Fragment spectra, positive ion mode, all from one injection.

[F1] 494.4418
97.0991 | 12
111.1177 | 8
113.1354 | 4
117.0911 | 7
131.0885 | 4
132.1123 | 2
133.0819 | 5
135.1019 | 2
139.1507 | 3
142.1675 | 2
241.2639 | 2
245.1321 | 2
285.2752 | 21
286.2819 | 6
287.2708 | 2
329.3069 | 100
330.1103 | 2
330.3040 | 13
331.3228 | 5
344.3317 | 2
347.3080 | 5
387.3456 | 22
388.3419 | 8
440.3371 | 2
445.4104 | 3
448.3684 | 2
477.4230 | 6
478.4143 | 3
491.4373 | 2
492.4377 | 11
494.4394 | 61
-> Fragments with one fitting formula: 111.1177 C8H15+, 97.0991 C7H13+. No formula scored well. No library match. tR 34.7 min.

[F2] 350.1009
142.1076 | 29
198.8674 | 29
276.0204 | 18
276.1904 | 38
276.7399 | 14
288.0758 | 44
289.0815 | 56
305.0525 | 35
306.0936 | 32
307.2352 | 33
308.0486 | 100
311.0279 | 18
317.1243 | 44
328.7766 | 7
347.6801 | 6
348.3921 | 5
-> Ranked ion formulas (unconfirmed): C16H17FN3O3S+ (54% of fragment height). The first would be C16H16FN3O3S as [M+H]+. If C16H17FN3O3S+: fragments: 308.0486 C13H11FN3O3S+, 289.0815 C15H14FN2OS+, 276.0204 C12H7FN3O2S+. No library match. tR 40.1 min.

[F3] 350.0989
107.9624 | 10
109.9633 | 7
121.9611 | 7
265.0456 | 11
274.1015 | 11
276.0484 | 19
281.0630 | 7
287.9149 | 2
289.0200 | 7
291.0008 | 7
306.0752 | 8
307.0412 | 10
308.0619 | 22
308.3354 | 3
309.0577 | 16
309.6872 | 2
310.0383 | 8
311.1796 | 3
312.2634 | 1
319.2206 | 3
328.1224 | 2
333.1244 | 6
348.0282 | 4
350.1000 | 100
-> Ranked ion formulas (unconfirmed): C15H16N3O7+ (56% of fragment height); C16H20N3O2S2+ (60% of fragment height). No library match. tR 40.2 min.

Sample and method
Source: Bacillus
Mass spectrometer: micrOTOF-Q II
Preparation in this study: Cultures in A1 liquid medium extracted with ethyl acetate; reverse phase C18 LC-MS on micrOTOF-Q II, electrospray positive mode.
Sample: material: bacterial culture extract; medium: A1 liquid medium; insecticidal activity class: C; method: C18 reverse phase, ESI positive, micrOTOF-Q II; setting: marine, Antarctica; extract: ethyl acetate
Study: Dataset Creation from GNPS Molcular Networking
